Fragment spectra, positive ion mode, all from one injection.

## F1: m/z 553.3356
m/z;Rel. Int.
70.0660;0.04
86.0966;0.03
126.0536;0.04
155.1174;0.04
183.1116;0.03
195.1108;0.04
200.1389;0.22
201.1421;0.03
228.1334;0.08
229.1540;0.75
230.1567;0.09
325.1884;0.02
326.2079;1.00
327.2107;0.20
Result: [M+H]+ of C26H44N6O7; a weak lead is CCC(C)C(NC(=O)C(N)CC(N)=O)C(=O)N1CCCC1C(=O)N1CCCC1C(=O)NC(CC(C)C)C(=O)O or something close to it. Likely class: Polypeptides. Estimated probability 0.53. RT = 3.9 min.
Annotated peaks: m/z 229.1540 C11H21N2O3+; m/z 228.1334 C10H18N3O3+; m/z 200.1389 C9H18N3O2+
Chance of each structure for C26H44N6O7 [M+H]+: CCC(C)C(NC(=O)C(N)CC(N)=O)C(=O)N1CCCC1C(=O)N1CCCC1C(=O)NC(CC(C)C)C(=O)O (30%); CCC(C)C(NC(=O)C1CCCN1C(=O)C1CCCN1C(=O)C(NC(=O)C(N)CC(N)=O)C(C)CC)C(=O)O (in silico) (10%); none of these (60%)

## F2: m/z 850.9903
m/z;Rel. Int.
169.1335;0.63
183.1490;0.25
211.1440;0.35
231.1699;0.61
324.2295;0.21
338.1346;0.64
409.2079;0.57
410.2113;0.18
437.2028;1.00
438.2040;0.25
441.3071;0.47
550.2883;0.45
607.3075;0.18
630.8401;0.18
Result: By mass alone: 169.1335 C9H17N2O+. No formula scored well. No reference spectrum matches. RT = 5.1 min

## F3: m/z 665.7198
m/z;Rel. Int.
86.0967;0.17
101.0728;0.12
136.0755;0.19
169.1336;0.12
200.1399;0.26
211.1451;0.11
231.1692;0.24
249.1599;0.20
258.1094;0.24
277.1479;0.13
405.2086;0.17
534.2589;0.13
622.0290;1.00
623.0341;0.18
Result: By mass alone: 169.1336 C9H17N2O+, 86.0967 C5H12N+. No formula scored well. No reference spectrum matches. RT = 5.0 min

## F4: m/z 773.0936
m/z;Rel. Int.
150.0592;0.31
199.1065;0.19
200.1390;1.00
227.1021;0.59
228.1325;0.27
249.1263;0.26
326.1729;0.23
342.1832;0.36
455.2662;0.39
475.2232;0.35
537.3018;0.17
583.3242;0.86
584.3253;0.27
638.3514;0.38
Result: No formula scored well. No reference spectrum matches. RT = 5.2 min

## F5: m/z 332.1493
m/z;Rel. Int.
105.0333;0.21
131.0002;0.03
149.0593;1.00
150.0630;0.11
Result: Likely Diethylene glycol dibenzoate, O=C(OCCOCCOC(=O)c1ccccc1)c1ccccc1 or a close isomer (C18H18O5, [M+NH4]+). Estimated probability 0.89. RT = 5.6 min.
Annotated peaks: m/z 149.0593 C9H9O2+; m/z 105.0333 C7H5O+
Chance of each structure for C18H18O5 [M+NH4]+: Diethylene glycol dibenzoate, O=C(OCCOCCOC(=O)c1ccccc1)c1ccccc1 (49%); none of these (51%)

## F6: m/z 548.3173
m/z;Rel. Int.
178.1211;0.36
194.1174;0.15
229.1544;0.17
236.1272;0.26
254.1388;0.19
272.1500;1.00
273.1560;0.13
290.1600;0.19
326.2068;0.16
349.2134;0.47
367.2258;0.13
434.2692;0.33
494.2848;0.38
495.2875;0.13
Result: Neutral losses: 3 H2O to 494.2848. No formula scored well. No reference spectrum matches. RT = 4.0 min

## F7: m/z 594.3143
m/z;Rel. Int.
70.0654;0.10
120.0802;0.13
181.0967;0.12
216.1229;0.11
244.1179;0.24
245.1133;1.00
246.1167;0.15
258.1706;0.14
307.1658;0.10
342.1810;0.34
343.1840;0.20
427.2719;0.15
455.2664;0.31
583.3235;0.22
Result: By mass alone: 120.0802 C8H10N+, 70.0654 C4H8N+. No formula scored well. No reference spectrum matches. RT = 4.3 min

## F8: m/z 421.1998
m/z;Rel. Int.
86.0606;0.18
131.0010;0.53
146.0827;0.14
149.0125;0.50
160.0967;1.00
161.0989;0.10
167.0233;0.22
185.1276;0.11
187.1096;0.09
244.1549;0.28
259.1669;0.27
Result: By mass alone: 160.0967 C7H14NO3+, 86.0606 C4H8NO+. No formula scored well. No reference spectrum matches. RT = 4.2 min

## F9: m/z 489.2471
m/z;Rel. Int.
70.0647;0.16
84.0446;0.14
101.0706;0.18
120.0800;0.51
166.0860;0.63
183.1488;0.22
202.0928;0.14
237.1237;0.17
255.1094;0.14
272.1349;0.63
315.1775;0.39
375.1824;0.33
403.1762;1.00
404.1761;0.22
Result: By mass alone: 120.0800 C8H10N+, 101.0706 C4H9N2O+, 84.0446 C4H6NO+, 70.0647 C4H8N+. No formula scored well. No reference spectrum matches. RT = 3.9 min

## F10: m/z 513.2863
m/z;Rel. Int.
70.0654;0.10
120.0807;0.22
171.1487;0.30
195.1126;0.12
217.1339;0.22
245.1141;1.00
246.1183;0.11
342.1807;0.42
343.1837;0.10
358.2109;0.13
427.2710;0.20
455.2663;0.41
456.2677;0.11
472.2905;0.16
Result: By mass alone: 120.0807 C8H10N+, 70.0654 C4H8N+. No formula scored well. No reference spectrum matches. RT = 4.3 min

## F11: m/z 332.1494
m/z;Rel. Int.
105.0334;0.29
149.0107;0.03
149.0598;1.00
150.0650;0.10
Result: Likely Diethylene glycol dibenzoate, O=C(OCCOCCOC(=O)c1ccccc1)c1ccccc1 or a close isomer (C18H18O5, [M+NH4]+). Estimated probability 0.89. RT = 6.2 min.
Annotated peaks: m/z 149.0598 C9H9O2+; m/z 105.0334 C7H5O+
Chance of each structure for C18H18O5 [M+NH4]+: Diethylene glycol dibenzoate, O=C(OCCOCCOC(=O)c1ccccc1)c1ccccc1 (49%); none of these (51%)

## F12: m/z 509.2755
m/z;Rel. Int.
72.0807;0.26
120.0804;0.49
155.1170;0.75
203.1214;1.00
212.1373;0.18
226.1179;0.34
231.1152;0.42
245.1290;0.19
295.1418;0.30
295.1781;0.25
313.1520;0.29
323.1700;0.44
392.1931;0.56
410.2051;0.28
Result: By mass alone: 120.0804 C8H10N+, 72.0807 C4H10N+. No formula scored well. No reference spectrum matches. RT = 4.4 min

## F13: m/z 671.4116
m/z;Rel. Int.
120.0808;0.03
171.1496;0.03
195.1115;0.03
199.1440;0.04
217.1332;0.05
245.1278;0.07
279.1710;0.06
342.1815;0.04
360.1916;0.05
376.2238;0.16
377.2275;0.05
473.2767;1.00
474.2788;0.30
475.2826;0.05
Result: [M+H]+ of C35H54N6O7; a weak lead is CC(C)CC(NC(=O)C(Cc1ccccc1)NC(=O)C1CCCN1C(=O)C1CCCN1C(=O)C(NC(=O)C(N)C(C)C)C(C)C)C(=O)O or something close to it. Estimated probability 0.58. RT = 4.5 min.
Annotated peaks: m/z 473.2767 C25H37N4O5+; m/z 360.1916 C19H26N3O4+; m/z 279.1710 C15H23N2O3+; m/z 245.1278 C14H17N2O2+; m/z 217.1332 C13H17N2O+
Chance of each structure for C35H54N6O7 [M+H]+: CC(C)CC(NC(=O)C(Cc1ccccc1)NC(=O)C1CCCN1C(=O)C1CCCN1C(=O)C(NC(=O)C(N)C(C)C)C(C)C)C(=O)O (58%); CCC(C)C(NC(=O)C(Cc1ccccc1)NC(=O)C1CCCN1C(=O)C1CCCN1C(=O)C(NC(=O)C(N)C(C)C)C(C)C)C(=O)O (in silico) (5%); none of these (37%)

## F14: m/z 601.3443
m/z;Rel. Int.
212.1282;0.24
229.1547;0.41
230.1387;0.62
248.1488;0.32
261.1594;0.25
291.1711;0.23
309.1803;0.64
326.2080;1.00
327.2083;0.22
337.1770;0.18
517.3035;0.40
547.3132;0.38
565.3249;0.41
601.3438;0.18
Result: Ion C28H49N4O10+, likely [M+H]+ of C28H48N4O10; structure open. Estimated probability 0.71. RT = 3.8 min.
Annotated peaks: m/z 601.3438 C28H49N4O10+ (precursor); m/z 565.3249 C28H45N4O8+ (2 H2O lost); m/z 547.3132 C28H43N4O7+ (3 H2O lost); m/z 517.3035 C27H41N4O6+ (CH8O4 lost); m/z 337.1770 C17H25N2O5+; m/z 327.2083 C25H27+; m/z 309.1803 C16H25N2O4+; m/z 291.1711 C16H23N2O3+; m/z 261.1594 C15H21N2O2+; m/z 248.1488 C11H22NO5+; m/z 230.1387 C11H20NO4+; m/z 229.1547 C11H21N2O3+; m/z 212.1282 C11H18NO3+

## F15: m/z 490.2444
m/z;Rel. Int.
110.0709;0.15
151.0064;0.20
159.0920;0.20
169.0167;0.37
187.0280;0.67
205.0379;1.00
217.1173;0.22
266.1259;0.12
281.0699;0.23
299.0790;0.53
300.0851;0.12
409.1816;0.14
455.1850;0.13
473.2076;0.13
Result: No formula scored well. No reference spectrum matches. RT = 3.6 min

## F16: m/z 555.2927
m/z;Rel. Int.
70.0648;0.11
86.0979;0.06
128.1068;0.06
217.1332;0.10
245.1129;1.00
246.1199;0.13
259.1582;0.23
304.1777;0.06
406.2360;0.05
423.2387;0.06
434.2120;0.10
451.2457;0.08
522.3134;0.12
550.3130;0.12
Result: By mass alone: 128.1068 C7H14NO+, 70.0648 C4H8N+. No formula scored well. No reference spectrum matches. RT = 4.5 min

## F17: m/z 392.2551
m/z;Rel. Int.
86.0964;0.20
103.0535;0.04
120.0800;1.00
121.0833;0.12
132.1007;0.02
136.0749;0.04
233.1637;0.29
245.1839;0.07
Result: [M+H]+ of C21H33N3O4; a weak lead is Phe-Leu-Ile, CCC(C)C(NC(=O)C(CC(C)C)NC(=O)C(N)Cc1ccccc1)C(=O)O or something close to it. Estimated probability 0.53. RT = 4.3 min.
Annotated peaks: m/z 245.1839 C12H25N2O3+; m/z 233.1637 C14H21N2O+; m/z 136.0749 C8H10NO+; m/z 120.0800 C8H10N+; m/z 86.0964 C5H12N+

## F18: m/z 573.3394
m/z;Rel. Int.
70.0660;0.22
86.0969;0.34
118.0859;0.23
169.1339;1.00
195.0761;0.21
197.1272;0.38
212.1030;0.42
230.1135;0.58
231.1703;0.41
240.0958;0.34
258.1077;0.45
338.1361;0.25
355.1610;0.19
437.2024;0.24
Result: By mass alone: 169.1339 C9H17N2O+, 118.0859 C5H12NO2+, 86.0969 C5H12N+. Tentative formulas, best first: C28H49N2O10+ (score 0.10, explains 84%). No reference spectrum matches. RT = 4.9 min

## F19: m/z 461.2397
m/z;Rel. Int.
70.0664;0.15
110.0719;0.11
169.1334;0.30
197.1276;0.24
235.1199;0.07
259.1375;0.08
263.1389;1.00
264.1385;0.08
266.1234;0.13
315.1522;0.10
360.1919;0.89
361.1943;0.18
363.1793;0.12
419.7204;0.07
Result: Ion C23H33N4O6+, likely [M+H]+ of C23H32N4O6; structure open. Estimated probability 0.77. RT = 3.7 min.
Annotated peaks: m/z 360.1919 C19H26N3O4+; m/z 264.1385 C18H18NO+; m/z 263.1389 C14H19N2O3+; m/z 197.1276 C10H17N2O2+; m/z 169.1334 C9H17N2O+
Chance of each structure for C23H32N4O6 [M+H]+: CC(O)C(N)C(=O)N1CCCC1C(=O)N1CCCC1C(=O)NC(Cc1ccccc1)C(=O)O (in silico) (12%); CC(=O)NCCCCC(NC=O)C(=O)N1CCCC1C(=O)NC(Cc1ccccc1)C(=O)O (in silico) (3%); none of these (85%)

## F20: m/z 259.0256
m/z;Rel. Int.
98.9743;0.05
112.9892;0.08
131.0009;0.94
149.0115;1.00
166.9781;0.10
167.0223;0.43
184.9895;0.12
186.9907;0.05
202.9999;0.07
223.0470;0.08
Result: Reads as metal adduct ion. Estimated probability 0.82. RT = 4.8 min

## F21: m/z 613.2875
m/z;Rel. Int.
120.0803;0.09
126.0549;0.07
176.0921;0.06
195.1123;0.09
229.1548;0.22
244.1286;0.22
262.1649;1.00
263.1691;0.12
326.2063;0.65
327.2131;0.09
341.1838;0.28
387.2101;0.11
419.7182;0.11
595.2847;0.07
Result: By mass alone: 126.0549 C6H8NO2+, 120.0803 C8H10N+. No formula scored well. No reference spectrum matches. RT = 4.3 min

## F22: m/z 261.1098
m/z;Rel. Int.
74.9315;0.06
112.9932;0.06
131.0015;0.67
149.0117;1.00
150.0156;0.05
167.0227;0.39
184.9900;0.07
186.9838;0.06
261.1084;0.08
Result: Likely calcium adduct ion: CaC7H22N2O4Na+. Estimated probability 0.60. RT = 5.0 min

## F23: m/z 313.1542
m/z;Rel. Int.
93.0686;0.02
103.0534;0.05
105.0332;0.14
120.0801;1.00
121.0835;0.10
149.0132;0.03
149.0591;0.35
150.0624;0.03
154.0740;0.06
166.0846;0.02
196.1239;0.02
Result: [M+H]+ of C18H20N2O3; a weak lead is Phe-Phe, NC(Cc1ccccc1)C(=O)NC(Cc1ccccc1)C(=O)O or something close to it. Likely class: Carboxylic acids and derivatives. Estimated probability 0.64. RT = 3.7 min.
Annotated peaks: m/z 149.0591 C9H9O2+; m/z 120.0801 C8H10N+; m/z 105.0332 C7H5O+; m/z 103.0534 C8H7+
Chance of each structure for C18H20N2O3 [M+H]+: Phe-Phe, NC(Cc1ccccc1)C(=O)NC(Cc1ccccc1)C(=O)O (64%); NC(Cc1ccccc1)C(=O)NCCOC(=O)c1ccccc1 (in silico) (4%); none of these (32%)

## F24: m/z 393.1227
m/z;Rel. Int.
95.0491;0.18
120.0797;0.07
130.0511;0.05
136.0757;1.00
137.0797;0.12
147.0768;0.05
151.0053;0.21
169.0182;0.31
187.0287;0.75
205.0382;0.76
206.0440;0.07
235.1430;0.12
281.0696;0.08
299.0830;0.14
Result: Tentative formulas, best first: C17H21N4O5S+ (score 0.61, explains 92%). If right, neutral C17H20N4O5S, [M+H]+. If C17H21N4O5S+: main product ions: 299.0830 C16H15N2O2S+, 281.0696 C11H13N4O3S+, 235.1430 C13H19N2O2+, 169.0182 C5H5N4OS+, 151.0053 C4H7O4S+, 147.0768 C5H11N2O3+, 136.0757 C8H10NO+, 120.0797 C8H10N+, 95.0491 C6H7O+. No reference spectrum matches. RT = 3.6 min

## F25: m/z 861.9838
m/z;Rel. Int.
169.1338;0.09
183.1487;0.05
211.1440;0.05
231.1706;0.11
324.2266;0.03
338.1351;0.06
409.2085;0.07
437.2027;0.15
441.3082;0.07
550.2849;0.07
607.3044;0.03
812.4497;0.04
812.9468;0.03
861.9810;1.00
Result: By mass alone: 169.1338 C9H17N2O+. No formula scored well. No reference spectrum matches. RT = 5.1 min

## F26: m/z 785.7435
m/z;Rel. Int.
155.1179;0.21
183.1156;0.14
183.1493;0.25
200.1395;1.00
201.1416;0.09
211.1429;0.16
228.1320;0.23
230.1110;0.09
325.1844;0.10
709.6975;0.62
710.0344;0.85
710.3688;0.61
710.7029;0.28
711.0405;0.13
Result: By mass alone: 155.1179 C8H15N2O+. No formula scored well. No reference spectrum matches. RT = 5.2 min

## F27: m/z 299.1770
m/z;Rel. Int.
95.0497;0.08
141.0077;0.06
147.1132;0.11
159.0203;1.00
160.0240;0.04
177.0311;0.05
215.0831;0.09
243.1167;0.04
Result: Tentative formulas, best first: C16H28O3P+ (score 0.59, explains 57%). If right, neutral C16H27O3P, [M+H]+. If C16H28O3P+: fragments: 215.0831 C10H16O3P+, 159.0203 C6H8O3P+. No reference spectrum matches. RT = 7.4 min

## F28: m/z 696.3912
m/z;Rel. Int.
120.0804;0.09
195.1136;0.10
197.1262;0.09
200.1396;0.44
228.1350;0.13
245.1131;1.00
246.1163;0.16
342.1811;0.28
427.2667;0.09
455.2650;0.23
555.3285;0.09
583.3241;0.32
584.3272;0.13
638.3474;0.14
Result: By mass alone: 120.0804 C8H10N+. No formula scored well. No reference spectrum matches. RT = 5.0 min

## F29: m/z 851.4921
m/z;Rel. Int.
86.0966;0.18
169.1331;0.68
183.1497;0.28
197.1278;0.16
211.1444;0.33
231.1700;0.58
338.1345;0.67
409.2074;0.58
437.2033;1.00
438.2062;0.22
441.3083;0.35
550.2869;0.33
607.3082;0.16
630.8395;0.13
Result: By mass alone: 86.0966 C5H12N+. No formula scored well. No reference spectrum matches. RT = 5.2 min

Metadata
Source given for the study: food metagenome
Mass spectrometer: maXis
Material: yogurt drink
Method: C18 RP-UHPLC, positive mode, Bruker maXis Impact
Extract: ethanol extraction
Beverage category: milk
Dataset: GFOP beverage
Repository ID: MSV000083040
